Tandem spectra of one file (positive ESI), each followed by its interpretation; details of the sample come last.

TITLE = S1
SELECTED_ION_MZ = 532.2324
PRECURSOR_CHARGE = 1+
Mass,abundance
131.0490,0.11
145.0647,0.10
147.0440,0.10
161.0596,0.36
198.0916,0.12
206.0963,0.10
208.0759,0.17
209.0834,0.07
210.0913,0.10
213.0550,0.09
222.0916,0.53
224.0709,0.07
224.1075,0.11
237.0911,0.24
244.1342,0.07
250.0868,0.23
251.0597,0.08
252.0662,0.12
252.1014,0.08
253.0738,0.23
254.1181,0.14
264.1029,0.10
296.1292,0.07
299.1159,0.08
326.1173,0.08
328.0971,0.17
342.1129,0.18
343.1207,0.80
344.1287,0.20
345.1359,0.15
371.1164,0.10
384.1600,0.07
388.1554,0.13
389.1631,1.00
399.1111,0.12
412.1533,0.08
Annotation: Ranked ion formulas (unconfirmed): C26H39NNaO7S+ 0.12. Eluted at 9.9 min.

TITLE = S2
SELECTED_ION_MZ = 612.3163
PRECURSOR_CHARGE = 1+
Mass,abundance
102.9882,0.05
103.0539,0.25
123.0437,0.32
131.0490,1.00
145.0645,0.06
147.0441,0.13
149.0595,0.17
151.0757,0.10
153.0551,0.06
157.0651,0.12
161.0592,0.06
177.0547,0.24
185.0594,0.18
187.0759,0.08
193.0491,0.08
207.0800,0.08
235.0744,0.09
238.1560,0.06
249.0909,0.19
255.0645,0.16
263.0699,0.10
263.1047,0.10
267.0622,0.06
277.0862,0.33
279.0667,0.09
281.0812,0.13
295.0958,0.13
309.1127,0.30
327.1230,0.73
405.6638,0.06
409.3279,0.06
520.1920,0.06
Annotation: Small ions: 123.0437 C7H7O2+, 103.0539 C8H7+. Eluted at 9.7 min.

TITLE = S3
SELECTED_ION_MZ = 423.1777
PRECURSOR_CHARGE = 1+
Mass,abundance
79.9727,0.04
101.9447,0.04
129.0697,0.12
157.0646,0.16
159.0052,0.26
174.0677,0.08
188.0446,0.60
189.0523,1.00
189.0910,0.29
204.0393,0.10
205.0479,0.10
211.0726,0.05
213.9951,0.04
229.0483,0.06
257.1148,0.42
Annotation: Ion formula probably C23H28NaO6+. This ion alone may not settle the call. Eluted at 9.5 min.
Peaks:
129.0697 C10H9+
157.0646 C11H9O+
159.0052 C7H4NaO3+
188.0446 C9H9NaO3+•
189.0523 C9H10NaO3+
189.0910 C12H13O2+
211.0726 C12H12NaO2+
229.0483 C13H9O4+
257.1148 C14H18NaO3+

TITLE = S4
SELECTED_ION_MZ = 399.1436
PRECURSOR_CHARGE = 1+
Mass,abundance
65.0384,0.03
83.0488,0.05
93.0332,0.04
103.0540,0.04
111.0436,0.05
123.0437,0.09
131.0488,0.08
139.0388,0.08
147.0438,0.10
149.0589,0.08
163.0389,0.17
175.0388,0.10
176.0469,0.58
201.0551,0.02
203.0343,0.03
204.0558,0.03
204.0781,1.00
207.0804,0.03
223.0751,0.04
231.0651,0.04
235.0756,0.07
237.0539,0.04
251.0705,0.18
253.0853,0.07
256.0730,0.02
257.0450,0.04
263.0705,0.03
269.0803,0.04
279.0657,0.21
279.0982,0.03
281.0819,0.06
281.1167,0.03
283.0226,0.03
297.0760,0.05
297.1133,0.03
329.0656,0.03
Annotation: Ion formula probably C22H23O7+. Eluted at 9.6 min.
Ranked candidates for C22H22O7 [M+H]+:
CCOC(=O)C(C)Oc1ccc2c(=O)c(Oc3cccc(OC)c3)c(C)oc2c1 0.38
something else 0.62
Peaks:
83.0488 C5H7O+
93.0332 C6H5O+
103.0540 C8H7+
111.0436 C6H7O2+
123.0437 C7H7O2+
131.0488 C9H7O+
139.0388 C7H7O3+
147.0438 C9H7O2+
149.0589 C9H9O2+
163.0389 C9H7O3+
175.0388 C10H7O3+
176.0469 C10H8O3+•
204.0781 C12H12O3+•
231.0651 C13H11O4+
235.0756 C16H11O2+
237.0539 C15H9O3+
251.0705 C16H11O3+
253.0853 C16H13O3+
297.0760 C17H13O5+

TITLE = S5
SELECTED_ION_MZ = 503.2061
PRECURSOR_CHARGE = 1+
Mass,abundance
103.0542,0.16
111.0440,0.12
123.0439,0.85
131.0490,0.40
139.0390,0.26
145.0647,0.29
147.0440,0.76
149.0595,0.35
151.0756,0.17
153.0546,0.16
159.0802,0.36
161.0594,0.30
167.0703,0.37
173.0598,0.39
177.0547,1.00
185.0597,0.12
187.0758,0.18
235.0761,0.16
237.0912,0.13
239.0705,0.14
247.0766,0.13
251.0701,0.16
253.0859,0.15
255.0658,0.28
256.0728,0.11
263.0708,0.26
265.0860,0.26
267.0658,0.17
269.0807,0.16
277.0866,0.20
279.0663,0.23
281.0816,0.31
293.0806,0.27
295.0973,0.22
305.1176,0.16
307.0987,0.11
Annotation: Ranked ion formulas (unconfirmed): C25H36NaO7S+ 0.09. Small ions: 167.0703 C9H11O3+, 153.0546 C8H9O3+, 139.0390 C7H7O3+, 123.0439 C7H7O2+, 111.0440 C6H7O2+, 103.0542 C8H7+. Eluted at 9.7 min.

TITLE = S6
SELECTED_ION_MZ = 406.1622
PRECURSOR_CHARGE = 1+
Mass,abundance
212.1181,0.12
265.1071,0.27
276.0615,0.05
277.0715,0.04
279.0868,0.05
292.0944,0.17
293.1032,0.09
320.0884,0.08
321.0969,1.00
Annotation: Ion formula probably C22H25NNaO5+. This ion alone may not settle the call. Eluted at 9.6 min.
Peaks:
265.1071 C14H17O5+
292.0944 C16H15NNaO3+
320.0884 C17H15NNaO4+ (loss of C5H10O)
321.0969 C17H16NNaO4+•

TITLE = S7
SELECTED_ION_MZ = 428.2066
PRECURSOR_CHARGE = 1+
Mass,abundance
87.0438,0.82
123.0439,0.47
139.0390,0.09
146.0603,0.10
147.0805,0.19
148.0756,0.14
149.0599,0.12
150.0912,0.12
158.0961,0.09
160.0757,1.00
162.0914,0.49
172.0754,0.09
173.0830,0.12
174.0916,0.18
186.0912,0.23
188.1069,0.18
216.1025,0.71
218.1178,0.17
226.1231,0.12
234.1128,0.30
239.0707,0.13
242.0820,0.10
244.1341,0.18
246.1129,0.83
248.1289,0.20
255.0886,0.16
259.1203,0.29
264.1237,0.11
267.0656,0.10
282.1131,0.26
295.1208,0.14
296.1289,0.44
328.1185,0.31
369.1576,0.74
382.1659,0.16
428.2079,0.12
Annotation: Ion formula probably C24H30NO6+. Eluted at 9.9 min.
Peaks:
87.0438 C4H7O2+
123.0439 C7H7O2+
139.0390 C7H7O3+
146.0603 C9H8NO+
147.0805 C10H11O+
148.0756 C9H10NO+
149.0599 C9H9O2+
150.0912 C9H12NO+
158.0961 C11H12N+
160.0757 C10H10NO+
162.0914 C10H12NO+
172.0754 C11H10NO+
173.0830 C11H11NO+•
174.0916 C11H12NO+
186.0912 C12H12NO+
188.1069 C12H14NO+
218.1178 C13H16NO2+
226.1231 C15H16NO+
234.1128 C13H16NO3+
239.0707 C15H11O3+
246.1129 C14H16NO3+
255.0886 C15H13NO3+•
259.1203 C15H17NO3+•
428.2079 C24H30NO6+ precursor

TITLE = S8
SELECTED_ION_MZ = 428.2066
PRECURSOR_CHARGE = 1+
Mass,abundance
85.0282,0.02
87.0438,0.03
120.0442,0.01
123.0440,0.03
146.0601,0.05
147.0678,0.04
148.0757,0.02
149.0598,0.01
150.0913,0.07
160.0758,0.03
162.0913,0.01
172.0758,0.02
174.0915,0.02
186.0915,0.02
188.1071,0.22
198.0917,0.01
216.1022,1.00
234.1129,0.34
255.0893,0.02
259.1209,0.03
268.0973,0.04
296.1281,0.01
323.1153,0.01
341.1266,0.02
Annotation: Likely formula C24H29NO6 ([M+H]+, ion C24H30NO6+). Eluted at 9.5 min.
Peaks:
146.0601 C9H8NO+
150.0913 C9H12NO+
188.1071 C12H14NO+
216.1022 C13H14NO2+
234.1129 C13H16NO3+

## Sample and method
Organism: Piper
Instrument: Orbitrap ID-X
Preparation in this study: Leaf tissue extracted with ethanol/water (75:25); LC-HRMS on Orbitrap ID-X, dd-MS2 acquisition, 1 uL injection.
Extract: ethanol/water 75:25
Method: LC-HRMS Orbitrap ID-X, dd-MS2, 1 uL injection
Material: leaf
Dataset: Piper Plants LC-HRMS Screening
Keywords: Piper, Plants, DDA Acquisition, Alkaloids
